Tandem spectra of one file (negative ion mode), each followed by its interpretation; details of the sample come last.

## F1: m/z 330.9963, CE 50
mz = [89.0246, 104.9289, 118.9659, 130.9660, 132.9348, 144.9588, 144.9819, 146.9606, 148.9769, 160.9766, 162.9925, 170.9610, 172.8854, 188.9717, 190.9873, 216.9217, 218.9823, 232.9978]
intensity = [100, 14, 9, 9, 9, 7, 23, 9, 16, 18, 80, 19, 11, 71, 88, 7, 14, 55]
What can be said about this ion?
Likely inorganic or metal-containing ion.

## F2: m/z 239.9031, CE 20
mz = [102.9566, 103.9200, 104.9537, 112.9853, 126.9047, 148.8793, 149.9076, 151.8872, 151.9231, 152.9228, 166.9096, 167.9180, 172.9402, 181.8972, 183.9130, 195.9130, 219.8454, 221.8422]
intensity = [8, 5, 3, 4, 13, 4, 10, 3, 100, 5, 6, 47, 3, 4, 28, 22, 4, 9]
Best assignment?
Likely inorganic or metal-containing ion.

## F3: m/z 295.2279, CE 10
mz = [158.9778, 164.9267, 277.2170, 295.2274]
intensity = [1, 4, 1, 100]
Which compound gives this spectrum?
Ion C18H31O3-, likely [M-H]- of C18H32O3; structure open.

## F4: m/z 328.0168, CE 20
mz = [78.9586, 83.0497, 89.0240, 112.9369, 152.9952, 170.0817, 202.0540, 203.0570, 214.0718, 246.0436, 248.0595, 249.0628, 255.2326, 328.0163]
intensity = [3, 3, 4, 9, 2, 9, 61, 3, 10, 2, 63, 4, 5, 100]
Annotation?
Tentative formulas, best first: C9H14NO8S2- (score 0.21, explains 71%). Losses from the precursor: SO3 to 248.0595. Small ions: 89.0240 C3H5O3-.

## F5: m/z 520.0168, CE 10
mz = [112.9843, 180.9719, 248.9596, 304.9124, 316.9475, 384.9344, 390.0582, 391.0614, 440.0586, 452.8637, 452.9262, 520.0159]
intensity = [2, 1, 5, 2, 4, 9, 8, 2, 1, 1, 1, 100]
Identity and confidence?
Likely inorganic or metal-containing ion.

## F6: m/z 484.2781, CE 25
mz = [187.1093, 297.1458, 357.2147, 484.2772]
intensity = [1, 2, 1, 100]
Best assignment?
Ion C22H38N5O7-, likely [M-H]- of C22H39N5O7; structure open. This scan alone may not settle the call.
Peaks:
m/z 187.1093 C8H15N2O3-
m/z 297.1458 C14H21N2O5-
m/z 357.2147 C16H29N4O5-
m/z 484.2772 C22H38N5O7- (precursor)

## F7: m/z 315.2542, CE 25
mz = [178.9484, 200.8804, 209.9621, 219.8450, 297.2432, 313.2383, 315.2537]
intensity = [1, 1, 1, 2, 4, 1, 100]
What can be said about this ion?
Ion C18H35O4-, likely [M-H]- of C18H36O4; structure open.

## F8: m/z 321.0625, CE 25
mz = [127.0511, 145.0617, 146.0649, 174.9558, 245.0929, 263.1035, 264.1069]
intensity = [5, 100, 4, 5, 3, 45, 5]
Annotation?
Small ions: 145.0617 C5H9N2O3-, 127.0511 C5H7N2O2-.

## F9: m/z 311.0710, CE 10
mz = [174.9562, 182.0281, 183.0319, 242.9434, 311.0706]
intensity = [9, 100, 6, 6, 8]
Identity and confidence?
[M-H]- of C13H16N2O5S; best candidate, uncertain: Acetaminophen mercapturate, CC(=O)Nc1ccc(O)c(SCC(NC(C)=O)C(=O)O)c1. Likely class: Carboxylic acids and derivatives.
Peaks:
m/z 182.0281 C8H8NO2S-
m/z 311.0706 C13H15N2O5S- (precursor)
Possible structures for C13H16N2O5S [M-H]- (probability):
Acetaminophen mercapturate, CC(=O)Nc1ccc(O)c(SCC(NC(C)=O)C(=O)O)c1, p=0.54
other, p=0.46

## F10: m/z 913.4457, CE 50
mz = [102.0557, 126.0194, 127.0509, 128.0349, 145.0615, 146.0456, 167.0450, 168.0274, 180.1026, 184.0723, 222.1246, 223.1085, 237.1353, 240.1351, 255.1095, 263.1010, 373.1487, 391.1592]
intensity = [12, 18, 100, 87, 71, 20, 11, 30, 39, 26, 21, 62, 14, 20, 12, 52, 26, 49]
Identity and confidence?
Small ions: 146.0456 C5H8NO4-, 145.0615 C5H9N2O3-, 128.0349 C5H6NO3-, 127.0509 C5H7N2O2-, 126.0194 C5H4NO3-, 102.0557 C4H8NO2-.

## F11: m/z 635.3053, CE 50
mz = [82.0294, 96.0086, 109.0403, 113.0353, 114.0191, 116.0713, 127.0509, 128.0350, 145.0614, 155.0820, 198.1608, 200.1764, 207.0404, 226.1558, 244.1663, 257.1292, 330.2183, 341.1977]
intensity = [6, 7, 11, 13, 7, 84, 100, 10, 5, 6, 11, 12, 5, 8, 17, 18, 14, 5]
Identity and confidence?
Tentative formulas, best first: C29H43N6O10- (score 0.13, explains 100%). Small ions: 128.0350 C5H6NO3-, 127.0509 C5H7N2O2-, 116.0713 C5H10NO2-, 114.0191 C4H4NO3-, 113.0353 C4H5N2O2-, 109.0403 C5H5N2O-, 96.0086 C4H2NO2-, 82.0294 C4H4NO-.

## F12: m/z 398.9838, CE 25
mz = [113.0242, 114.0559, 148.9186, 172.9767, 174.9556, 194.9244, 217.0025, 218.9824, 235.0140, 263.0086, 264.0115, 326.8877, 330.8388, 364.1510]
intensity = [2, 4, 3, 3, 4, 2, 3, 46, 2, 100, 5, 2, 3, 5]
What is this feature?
Tentative formulas, best first: C9H12N4O8PS2- (score 0.48, explains 82%).

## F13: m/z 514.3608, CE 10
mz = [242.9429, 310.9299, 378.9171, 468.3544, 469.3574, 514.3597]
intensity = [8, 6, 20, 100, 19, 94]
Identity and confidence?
Tentative composition C25H48N5O6-.
Peaks:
m/z 468.3544 C24H46N5O4- (CH2O2 lost)
m/z 514.3597 C25H48N5O6- (precursor)

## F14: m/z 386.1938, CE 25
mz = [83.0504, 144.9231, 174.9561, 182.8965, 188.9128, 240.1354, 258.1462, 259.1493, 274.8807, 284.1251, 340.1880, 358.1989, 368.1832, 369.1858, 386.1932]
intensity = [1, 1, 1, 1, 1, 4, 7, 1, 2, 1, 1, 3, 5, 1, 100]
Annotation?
Tentative composition C17H28N3O7-.
Peaks:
m/z 83.0504 C5H7O-
m/z 240.1354 C11H18N3O3-
m/z 258.1462 C11H20N3O4-
m/z 284.1251 C12H18N3O5-
m/z 340.1880 C16H26N3O5- (CH2O2 lost)
m/z 358.1989 C16H28N3O6- (CO lost)
m/z 368.1832 C17H26N3O6- (H2O lost)
m/z 386.1932 C17H28N3O7- (precursor)

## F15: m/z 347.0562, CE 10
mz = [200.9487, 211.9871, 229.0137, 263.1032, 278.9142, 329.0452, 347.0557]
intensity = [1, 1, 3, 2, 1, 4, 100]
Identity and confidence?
Tentative composition C20H11O6-.

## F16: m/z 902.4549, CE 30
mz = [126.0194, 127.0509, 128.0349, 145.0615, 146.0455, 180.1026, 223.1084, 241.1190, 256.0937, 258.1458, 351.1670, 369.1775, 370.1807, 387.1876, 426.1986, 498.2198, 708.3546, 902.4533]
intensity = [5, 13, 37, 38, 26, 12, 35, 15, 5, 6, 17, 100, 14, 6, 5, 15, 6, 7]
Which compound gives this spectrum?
Small ions: 145.0615 C5H9N2O3-, 128.0349 C5H6NO3-, 127.0509 C5H7N2O2-, 126.0194 C5H4NO3-.

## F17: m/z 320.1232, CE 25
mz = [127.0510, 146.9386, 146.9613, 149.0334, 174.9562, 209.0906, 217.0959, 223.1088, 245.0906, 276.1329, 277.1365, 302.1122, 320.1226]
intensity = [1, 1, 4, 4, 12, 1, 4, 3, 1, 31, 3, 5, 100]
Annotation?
Losses from the precursor: H2O to 302.1122, CO2 to 276.1329.

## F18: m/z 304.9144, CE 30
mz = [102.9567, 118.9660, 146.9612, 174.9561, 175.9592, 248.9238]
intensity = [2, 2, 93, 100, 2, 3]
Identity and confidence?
Likely inorganic or metal-containing ion.

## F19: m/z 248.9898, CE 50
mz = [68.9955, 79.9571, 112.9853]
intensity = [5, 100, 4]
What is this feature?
Ion C8H9O5S2-, likely [M-H]- of C8H10O5S2; structure open.

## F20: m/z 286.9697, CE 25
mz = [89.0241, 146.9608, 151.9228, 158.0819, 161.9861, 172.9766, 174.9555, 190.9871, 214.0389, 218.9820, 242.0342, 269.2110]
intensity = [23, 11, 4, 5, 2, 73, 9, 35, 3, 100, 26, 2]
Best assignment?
Likely inorganic or metal-containing ion.

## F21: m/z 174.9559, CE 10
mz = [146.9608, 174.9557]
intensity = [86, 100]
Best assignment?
Likely inorganic or metal-containing ion.

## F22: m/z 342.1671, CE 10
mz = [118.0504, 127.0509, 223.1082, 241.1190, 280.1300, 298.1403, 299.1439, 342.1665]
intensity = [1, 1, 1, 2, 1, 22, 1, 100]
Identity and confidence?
Tentative composition C15H24N3O6-.
Peaks:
m/z 241.1190 C11H17N2O4-
m/z 298.1403 C13H20N3O5- (C2H4O lost)
m/z 342.1665 C15H24N3O6- (precursor)

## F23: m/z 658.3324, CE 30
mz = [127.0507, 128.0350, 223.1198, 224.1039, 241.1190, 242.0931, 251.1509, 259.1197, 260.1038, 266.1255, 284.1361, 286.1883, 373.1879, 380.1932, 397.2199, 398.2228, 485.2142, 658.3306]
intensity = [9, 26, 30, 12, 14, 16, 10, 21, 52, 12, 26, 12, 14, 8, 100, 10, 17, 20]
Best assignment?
Small ions: 128.0350 C5H6NO3-, 127.0507 C5H7N2O2-.

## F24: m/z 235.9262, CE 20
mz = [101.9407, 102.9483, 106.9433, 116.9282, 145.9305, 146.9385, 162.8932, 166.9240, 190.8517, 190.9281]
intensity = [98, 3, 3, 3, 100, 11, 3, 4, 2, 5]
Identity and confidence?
Likely inorganic or metal-containing ion.

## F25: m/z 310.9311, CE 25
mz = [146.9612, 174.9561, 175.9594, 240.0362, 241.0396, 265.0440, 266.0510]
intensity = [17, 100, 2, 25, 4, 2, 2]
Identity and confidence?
Likely inorganic or metal-containing ion.

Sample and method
Source given for the study: Homo sapiens
Dataset: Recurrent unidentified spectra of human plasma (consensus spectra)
